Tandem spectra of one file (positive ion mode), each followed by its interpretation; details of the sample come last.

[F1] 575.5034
Mz 57.071 Int 12 (C4H9+)
Mz 59.061 Int 11
Mz 67.055 Int 36 (C5H7+)
Mz 71.086 Int 29 (C5H11+)
Mz 81.070 Int 31 (C6H9+)
Mz 85.102 Int 13 (C6H13+)
Mz 91.930 Int 57
Mz 93.070 Int 11 (C7H9+)
Mz 95.086 Int 55 (C7H11+)
Mz 575.506 Int 100 (precursor)
Tentative composition C37H67O4+. The call may need more than this one scan. It comes off at 10.4 min.

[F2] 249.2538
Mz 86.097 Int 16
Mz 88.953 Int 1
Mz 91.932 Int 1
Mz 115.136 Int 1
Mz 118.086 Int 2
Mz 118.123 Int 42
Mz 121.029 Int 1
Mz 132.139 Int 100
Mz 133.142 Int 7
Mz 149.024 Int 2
By mass alone: 132.139 C7H18NO+, 118.123 C6H16NO+. It comes off at 9.5 min.

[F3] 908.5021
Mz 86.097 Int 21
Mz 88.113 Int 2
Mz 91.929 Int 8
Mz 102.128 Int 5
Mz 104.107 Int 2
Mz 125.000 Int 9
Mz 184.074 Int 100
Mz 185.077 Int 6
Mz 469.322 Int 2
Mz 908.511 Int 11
By mass alone: 102.128 C6H16N+, 86.097 C5H12N+. It comes off at 10.0 min.

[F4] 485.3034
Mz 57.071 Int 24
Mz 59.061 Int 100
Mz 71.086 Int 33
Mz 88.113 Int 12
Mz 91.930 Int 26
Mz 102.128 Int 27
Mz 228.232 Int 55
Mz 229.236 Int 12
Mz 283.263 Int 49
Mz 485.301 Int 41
By mass alone: 102.128 C6H16N+, 88.113 C5H14N+, 71.086 C5H11+, 59.061 C2H7N2+, 57.071 C4H9+. Formula candidates: C25H45N2O5S+ (74% of fragment height). It comes off at 9.7 min.

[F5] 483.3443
Mz 57.071 Int 62 (C4H9+)
Mz 59.061 Int 23
Mz 71.086 Int 81 (C5H11+)
Mz 85.102 Int 55 (C6H13+)
Mz 91.932 Int 47
Mz 101.060 Int 37 (C5H9O2+)
Mz 111.045 Int 39 (C6H7O2+)
Mz 129.055 Int 45 (C6H9O3+)
Mz 147.065 Int 31 (C6H11O4+)
Mz 483.344 Int 100 (precursor)
Tentatively 2-O-(8-methylnonyl) 1-O-undecyl benzene-1,2-dicarboxylate, CCCCCCCCCCCOC(=O)c1ccccc1C(=O)OCCCCCCCC(C)C or a related isomer (C29H48O4, [M+Na]+). Another ion of the same compound would help confirm this. It comes off at 9.9 min.

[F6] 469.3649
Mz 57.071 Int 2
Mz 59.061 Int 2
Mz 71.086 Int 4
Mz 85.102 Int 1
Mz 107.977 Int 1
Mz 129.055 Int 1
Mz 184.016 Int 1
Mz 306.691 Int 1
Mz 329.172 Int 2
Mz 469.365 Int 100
By mass alone: 85.102 C6H13+, 71.086 C5H11+, 59.061 C2H7N2+, 57.071 C4H9+. Formula candidates: C26H49N2O5+ (73% of fragment height). It comes off at 9.9 min.

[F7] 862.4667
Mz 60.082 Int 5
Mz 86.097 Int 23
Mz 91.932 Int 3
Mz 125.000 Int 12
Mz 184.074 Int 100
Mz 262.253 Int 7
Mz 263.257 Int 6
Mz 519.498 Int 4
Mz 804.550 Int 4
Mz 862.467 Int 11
By mass alone: 86.097 C5H12N+, 60.082 C3H10N+. It comes off at 10.3 min.

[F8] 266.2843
Mz 67.055 Int 11 (C5H7+)
Mz 69.071 Int 11 (C5H9+)
Mz 81.071 Int 20 (C6H9+)
Mz 83.086 Int 13 (C6H11+)
Mz 91.934 Int 26
Mz 95.086 Int 20 (C7H11+)
Mz 109.101 Int 7 (C8H13+)
Mz 149.023 Int 23
Mz 150.027 Int 12
Mz 266.284 Int 100 (precursor)
The ion is C18H36N+. It comes off at 9.7 min.

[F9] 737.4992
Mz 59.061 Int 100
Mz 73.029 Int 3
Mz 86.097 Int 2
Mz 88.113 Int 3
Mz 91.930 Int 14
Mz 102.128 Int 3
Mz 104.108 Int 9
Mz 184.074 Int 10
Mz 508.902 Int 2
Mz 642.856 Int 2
By mass alone: 104.108 C5H14NO+, 59.061 C2H7N2+. It comes off at 10.1 min.

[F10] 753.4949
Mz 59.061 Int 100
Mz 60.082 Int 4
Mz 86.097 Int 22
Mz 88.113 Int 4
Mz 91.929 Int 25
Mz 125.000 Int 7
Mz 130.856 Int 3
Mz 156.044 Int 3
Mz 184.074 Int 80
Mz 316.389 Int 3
By mass alone: 86.097 C5H12N+, 59.061 C2H7N2+. It comes off at 9.9 min.

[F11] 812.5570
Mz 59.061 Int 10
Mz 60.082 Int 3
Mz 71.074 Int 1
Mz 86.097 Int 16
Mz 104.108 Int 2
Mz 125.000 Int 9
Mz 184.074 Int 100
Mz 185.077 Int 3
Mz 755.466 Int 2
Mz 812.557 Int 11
By mass alone: 86.097 C5H12N+, 59.061 C2H7N2+. It comes off at 9.6 min.

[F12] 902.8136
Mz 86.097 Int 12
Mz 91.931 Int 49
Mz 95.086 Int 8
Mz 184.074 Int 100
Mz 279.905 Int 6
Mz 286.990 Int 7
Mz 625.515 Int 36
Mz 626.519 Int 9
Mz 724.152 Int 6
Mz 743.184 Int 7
By mass alone: 95.086 C7H11+, 86.097 C5H12N+. It comes off at 10.2 min.

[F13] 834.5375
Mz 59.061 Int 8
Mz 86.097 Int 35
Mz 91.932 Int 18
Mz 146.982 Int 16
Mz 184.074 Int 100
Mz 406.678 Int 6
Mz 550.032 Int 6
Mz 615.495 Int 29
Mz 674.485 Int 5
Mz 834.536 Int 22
By mass alone: 86.097 C5H12N+, 59.061 C2H7N2+. It comes off at 9.5 min.

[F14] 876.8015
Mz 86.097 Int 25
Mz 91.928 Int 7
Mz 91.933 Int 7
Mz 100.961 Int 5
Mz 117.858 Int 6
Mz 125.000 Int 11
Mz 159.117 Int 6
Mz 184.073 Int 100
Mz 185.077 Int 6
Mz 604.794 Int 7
By mass alone: 159.117 C12H15+, 86.097 C5H12N+. It comes off at 9.6 min.

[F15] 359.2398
Mz 57.071 Int 3 (C4H9+)
Mz 59.061 Int 4
Mz 71.086 Int 3 (C5H11+)
Mz 81.071 Int 3 (C6H9+)
Mz 91.933 Int 3
Mz 95.086 Int 5 (C7H11+)
Mz 97.102 Int 3 (C7H13+)
Mz 109.101 Int 3 (C8H13+)
Mz 341.305 Int 10
Mz 359.241 Int 100 (precursor)
Likely formula C17H36O6 ([M+Na]+, ion C17H36NaO6+). Likely class: Organooxygen compounds. Another ion of the same compound would help confirm this. It comes off at 10.4 min.

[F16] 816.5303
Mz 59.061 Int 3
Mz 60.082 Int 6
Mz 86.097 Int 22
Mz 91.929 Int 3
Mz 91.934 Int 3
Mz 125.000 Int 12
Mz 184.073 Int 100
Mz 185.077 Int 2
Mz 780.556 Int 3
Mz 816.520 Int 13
By mass alone: 86.097 C5H12N+, 60.082 C3H10N+. It comes off at 10.0 min.

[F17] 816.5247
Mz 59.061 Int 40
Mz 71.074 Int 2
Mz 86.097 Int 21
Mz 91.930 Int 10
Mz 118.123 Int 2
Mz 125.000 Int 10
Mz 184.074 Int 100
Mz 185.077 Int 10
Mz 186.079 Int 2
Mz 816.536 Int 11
By mass alone: 86.097 C5H12N+, 59.061 C2H7N2+. It comes off at 9.7 min.

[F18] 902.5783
Mz 67.055 Int 14 (C5H7+)
Mz 69.071 Int 25 (C5H9+)
Mz 81.070 Int 13 (C6H9+)
Mz 86.097 Int 21
Mz 91.930 Int 44
Mz 95.086 Int 25 (C7H11+)
Mz 184.073 Int 87
Mz 339.289 Int 29 (C21H39O3+)
Mz 625.521 Int 100
Mz 626.525 Int 45
The ion is C47H85NO13P+. Likely class: Glycerophospholipids. A better scan would help confirm this. It comes off at 10.3 min.

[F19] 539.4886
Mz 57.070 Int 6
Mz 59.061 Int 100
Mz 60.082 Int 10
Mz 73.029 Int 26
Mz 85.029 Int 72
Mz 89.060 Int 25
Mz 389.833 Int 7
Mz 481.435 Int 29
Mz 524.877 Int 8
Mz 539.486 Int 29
By mass alone: 89.060 C4H9O2+, 85.029 C4H5O2+, 73.029 C3H5O2+, 60.082 C3H10N+, 59.061 C2H7N2+, 57.070 C4H9+. Often a marker: 89.060 (polyethylene glycol unit), 85.029 (the acylcarnitine marker); isomers are possible. Formula candidates: C31H63N4O3+ (77% of fragment height). It comes off at 9.9 min.

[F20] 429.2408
Mz 57.071 Int 16 (C4H9+)
Mz 71.086 Int 15 (C5H11+)
Mz 85.102 Int 9 (C6H13+)
Mz 91.931 Int 9
Mz 149.096 Int 15 (C10H13O+)
Mz 163.112 Int 22 (C11H15O+)
Mz 165.091 Int 100 (C10H13O2+)
Mz 177.091 Int 16 (C11H13O2+)
Mz 191.107 Int 10 (C12H15O2+)
Mz 205.123 Int 12 (C13H17O2+)
Tentative composition C24H38KO4+. A better scan would help confirm this. It comes off at 10.2 min.
Candidates for C24H38O4 [M+K]+, with the chance of each: 28% 9'-Carboxy-alpha-chromanol, Cc1c(C)c2c(c(C)c1O)CCC(C)(CCCC(C)CCCC(C)C(=O)O)O2 | 72% something else

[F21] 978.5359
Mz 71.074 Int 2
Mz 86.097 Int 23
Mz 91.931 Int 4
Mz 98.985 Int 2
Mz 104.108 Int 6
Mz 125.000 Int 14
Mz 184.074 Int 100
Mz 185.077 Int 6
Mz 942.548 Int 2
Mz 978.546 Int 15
By mass alone: 104.108 C5H14NO+, 86.097 C5H12N+. It comes off at 9.7 min.

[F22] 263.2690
Mz 86.097 Int 14 (C5H12N+)
Mz 91.928 Int 2
Mz 91.934 Int 1
Mz 115.136 Int 1
Mz 119.019 Int 2
Mz 132.139 Int 100 (C7H18NO+)
Mz 133.142 Int 5
Mz 162.008 Int 1
Mz 219.175 Int 12
Tentative composition C14H35N2O2+. It comes off at 9.9 min.

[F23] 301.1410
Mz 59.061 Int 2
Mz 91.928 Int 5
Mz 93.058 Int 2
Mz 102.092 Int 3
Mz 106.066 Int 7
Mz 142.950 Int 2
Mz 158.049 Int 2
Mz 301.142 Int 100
By mass alone: 106.066 C7H8N+, 59.061 C2H7N2+. It comes off at 10.0 min.

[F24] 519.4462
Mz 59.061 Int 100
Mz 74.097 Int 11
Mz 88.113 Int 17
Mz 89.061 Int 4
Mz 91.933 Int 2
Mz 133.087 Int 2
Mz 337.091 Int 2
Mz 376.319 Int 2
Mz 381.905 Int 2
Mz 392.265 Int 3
By mass alone: 88.113 C5H14N+, 74.097 C4H12N+, 59.061 C2H7N2+. It comes off at 9.8 min.

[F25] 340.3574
Mz 57.071 Int 3 (C4H9+)
Mz 59.061 Int 2
Mz 71.086 Int 3 (C5H11+)
Mz 85.102 Int 2 (C6H13+)
Mz 88.076 Int 15 (C4H10NO+)
Mz 91.932 Int 2
Mz 161.045 Int 2
Mz 167.835 Int 2
Mz 270.889 Int 2
Mz 340.358 Int 100 (precursor)
Likely formula C22H45NO ([M+H]+, ion C22H46NO+). It comes off at 10.0 min.
Candidates for C22H45NO [M+H]+, with the chance of each: 8% Docosanamide, CCCCCCCCCCCCCCCCCCCCCC(N)=O | 6% 4-octadecylmorpholine, CCCCCCCCCCCCCCCCCCN1CCOCC1 | 86% something else

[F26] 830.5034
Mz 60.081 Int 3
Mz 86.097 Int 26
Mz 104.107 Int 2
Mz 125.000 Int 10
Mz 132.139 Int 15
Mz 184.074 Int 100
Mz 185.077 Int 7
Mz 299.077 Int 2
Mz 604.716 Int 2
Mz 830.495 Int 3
By mass alone: 132.139 C7H18NO+, 86.097 C5H12N+. It comes off at 9.7 min.

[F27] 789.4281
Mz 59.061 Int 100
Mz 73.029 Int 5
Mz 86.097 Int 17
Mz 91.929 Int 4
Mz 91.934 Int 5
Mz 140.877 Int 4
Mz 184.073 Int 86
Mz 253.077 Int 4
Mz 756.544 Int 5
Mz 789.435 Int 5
By mass alone: 86.097 C5H12N+, 59.061 C2H7N2+. It comes off at 9.9 min.

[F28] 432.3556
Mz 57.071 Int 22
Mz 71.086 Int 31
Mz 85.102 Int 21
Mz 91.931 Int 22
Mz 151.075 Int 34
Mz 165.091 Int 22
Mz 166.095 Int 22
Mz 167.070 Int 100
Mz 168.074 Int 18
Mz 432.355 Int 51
By mass alone: 85.102 C6H13+, 71.086 C5H11+, 57.071 C4H9+. It comes off at 10.0 min.

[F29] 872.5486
Mz 86.097 Int 18 (C5H12N+)
Mz 91.932 Int 6
Mz 104.107 Int 2
Mz 118.123 Int 5 (C6H16NO+)
Mz 125.000 Int 11
Mz 184.074 Int 100
Mz 185.077 Int 3
Mz 353.783 Int 1
Mz 480.500 Int 1
Mz 872.553 Int 9 (precursor)
Tentative composition C47H80NNaO10P+. Another ion of the same compound would help confirm this. It comes off at 9.7 min.

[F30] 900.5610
Mz 67.055 Int 56 (C5H7+)
Mz 69.071 Int 30 (C5H9+)
Mz 79.055 Int 32 (C6H7+)
Mz 81.071 Int 44 (C6H9+)
Mz 83.086 Int 21 (C6H11+)
Mz 86.097 Int 22
Mz 93.071 Int 22 (C7H9+)
Mz 95.086 Int 61 (C7H11+)
Mz 184.073 Int 100
Mz 623.502 Int 89
Tentative composition C47H83NO13P+. Likely class: Glycerophospholipids. A better scan would help confirm this. It comes off at 9.6 min.

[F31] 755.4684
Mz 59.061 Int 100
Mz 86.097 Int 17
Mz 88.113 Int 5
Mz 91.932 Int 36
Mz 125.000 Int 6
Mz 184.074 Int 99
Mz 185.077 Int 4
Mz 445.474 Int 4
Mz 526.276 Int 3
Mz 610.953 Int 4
By mass alone: 88.113 C5H14N+, 86.097 C5H12N+, 59.061 C2H7N2+. It comes off at 9.9 min.

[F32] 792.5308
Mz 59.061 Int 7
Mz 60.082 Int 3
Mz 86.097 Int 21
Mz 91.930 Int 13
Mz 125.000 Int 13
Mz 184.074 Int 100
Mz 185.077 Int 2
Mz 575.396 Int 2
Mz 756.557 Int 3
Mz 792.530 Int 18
By mass alone: 86.097 C5H12N+, 59.061 C2H7N2+. It comes off at 9.8 min.

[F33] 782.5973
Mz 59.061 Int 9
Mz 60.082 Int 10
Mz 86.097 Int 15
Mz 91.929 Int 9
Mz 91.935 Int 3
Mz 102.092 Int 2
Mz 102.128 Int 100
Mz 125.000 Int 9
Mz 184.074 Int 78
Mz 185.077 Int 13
By mass alone: 102.128 C6H16N+, 86.097 C5H12N+, 60.082 C3H10N+, 59.061 C2H7N2+. It comes off at 10.3 min.

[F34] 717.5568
Mz 73.029 Int 3
Mz 86.097 Int 20 (C5H12N+)
Mz 91.932 Int 2
Mz 125.000 Int 11 (C2H6O4P+)
Mz 184.074 Int 100
Mz 185.077 Int 2
Mz 318.245 Int 2
Mz 457.336 Int 2
Mz 501.890 Int 2
Mz 717.548 Int 3
Tentative composition C39H78N2O7P+. It comes off at 9.7 min.

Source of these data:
Species: Homo sapiens
Acquired on: Q-Exactive
Preparation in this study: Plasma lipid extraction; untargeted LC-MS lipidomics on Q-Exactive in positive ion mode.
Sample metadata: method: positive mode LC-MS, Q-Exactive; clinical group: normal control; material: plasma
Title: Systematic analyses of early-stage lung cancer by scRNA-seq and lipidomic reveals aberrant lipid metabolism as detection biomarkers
